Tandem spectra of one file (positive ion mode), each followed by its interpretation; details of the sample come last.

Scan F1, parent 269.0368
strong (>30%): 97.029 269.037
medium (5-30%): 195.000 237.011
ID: Losses from the precursor: CH4O to 237.011. Ranked ion formulas (unconfirmed): C16H10ClO2+ (score 0.68, explains 80%); C15H10O3P+ (score 0.12, explains 86%). Retention 51 s.

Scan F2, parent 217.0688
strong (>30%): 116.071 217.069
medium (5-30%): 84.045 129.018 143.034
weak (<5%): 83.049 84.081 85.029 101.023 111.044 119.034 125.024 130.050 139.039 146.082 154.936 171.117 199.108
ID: Tentative composition C7H14NaO6+. A better scan would help confirm this. Retention 51 s.

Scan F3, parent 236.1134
strong (>30%): 84.045 [C4H6NO+] 126.055 [C6H8NO2+] 138.055 [C7H8NO2+ (C2H10O4 lost)] 159.065 [C7H11O4+ (C2H7NO2 lost)]
medium (5-30%): 96.044 [C5H6NO+] 98.060 [C5H8NO+] 144.066 [C6H10NO3+ (C3H8O3 lost)] 168.066 [C8H10NO3+ (CH8O3 lost)] 186.076 [C8H12NO4+ (CH6O2 lost)] 204.087 [C8H14NO5+ (CH4O lost)]
weak (<5%): 97.029 127.039 158.081 218.102
ID: Likely Methyl 2-acetamido-2-deoxy-glucopyranoside, COC1OC(CO)C(O)C(O)C1NC(C)=O or a close isomer (C9H17NO6, [M+H]+). Class: Organooxygen compounds. (p = 0.81). Retention 52 s.
Possible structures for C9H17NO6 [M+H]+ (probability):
  Methyl 2-acetamido-2-deoxy-glucopyranoside, COC1OC(CO)C(O)C(O)C1NC(C)=O: 29%
  COC1OC(CO)C(O)C(NC(C)=O)C1O: 4%
  COC1OC(C(O)CO)C(O)C1NC(C)=O: 3%
  something else: 64%

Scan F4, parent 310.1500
strong (>30%): 75.044 [C3H7O2+] 148.097 [C6H14NO3+] 158.082 [C7H12NO3+] 218.103 [C9H16NO5+ (C3H8O3 lost)]
medium (5-30%): 83.049 [C5H7O+] 85.029 [C4H5O2+] 87.044 [C4H7O2+] 98.060 [C5H8NO+] 101.060 [C5H9O2+] 103.039 [C4H7O3+] 111.044 [C6H7O2+] 116.071 [C5H10NO2+] 129.055 [C6H9O3+] 130.086 [C6H12NO2+] 144.066 [C6H10NO3+] 147.066 [C6H11O4+] 213.124
weak (<5%): 293.113
ID: Likely formula C12H23NO8 ([M+H]+, ion C12H24NO8+). (p = 0.87). Retention 64 s.
Possible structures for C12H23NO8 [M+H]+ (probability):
  COC1OC(CC2(CO)NCC(O)C2O)C(O)C(O)C1O: 7%
  COC1OC(CN2CC(O)C(O)C2CO)C(O)C(O)C1O: 5%
  something else: 88%

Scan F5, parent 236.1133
strong (>30%): 159.065 [C7H11O4+ (C2H7NO2 lost)]
weak (<5%): 117.055 126.055 218.118
ID: Likely triacetin, CC(=O)OCC(COC(C)=O)OC(C)=O (C9H14O6, [M+NH4]+). (p = 0.80). Retention 64 s.
Possible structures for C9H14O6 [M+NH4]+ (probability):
  triacetin, CC(=O)OCC(COC(C)=O)OC(C)=O: 80%
  1,1-diacetyloxypropan-2-yl acetate, CC(=O)OC(C)C(OC(C)=O)OC(C)=O: 4%
  something else: 16%

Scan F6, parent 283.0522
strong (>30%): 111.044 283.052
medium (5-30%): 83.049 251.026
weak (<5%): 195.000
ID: Losses from the precursor: CH4O to 251.026. Ranked ion formulas (unconfirmed): C17H12ClO2+ (score 0.86, explains 89%). Assuming C17H12ClO2+: peaks explained: 251.026 C16H8ClO+, 111.044 C6H7O2+, 83.049 C5H7O+. Retention 66 s.

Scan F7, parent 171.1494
strong (>30%): 89.071 [C3H9N2O+ (C6H10 lost)] 171.149 [C9H19N2O+ (precursor)]
medium (5-30%): 83.086 [C6H11+ (C3H8N2O lost)] 153.055
weak (<5%): 83.049 88.953 97.065 111.044 125.060 139.003 139.040 140.107 157.013
ID: Likely formula C9H18N2O ([M+H]+, ion C9H19N2O+). (p = 0.88). Retention 68 s.
Possible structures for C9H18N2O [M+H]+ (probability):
  3-Cyclohexyl-1,1-dimethylurea, CN(C)C(=O)NC1CCCCC1: 12%
  1-Cyclohexyl-3-ethylurea, CCNC(=O)NC1CCCCC1: 5%
  something else: 83%

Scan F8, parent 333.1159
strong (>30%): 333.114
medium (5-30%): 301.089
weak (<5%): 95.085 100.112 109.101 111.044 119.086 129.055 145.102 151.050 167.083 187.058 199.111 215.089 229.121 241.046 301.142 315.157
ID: Tentative composition C12H22NaO9+. A better scan would help confirm this. Retention 69 s.

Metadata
Source given for the study: environmental samples
Instrument: Q Exactive
Study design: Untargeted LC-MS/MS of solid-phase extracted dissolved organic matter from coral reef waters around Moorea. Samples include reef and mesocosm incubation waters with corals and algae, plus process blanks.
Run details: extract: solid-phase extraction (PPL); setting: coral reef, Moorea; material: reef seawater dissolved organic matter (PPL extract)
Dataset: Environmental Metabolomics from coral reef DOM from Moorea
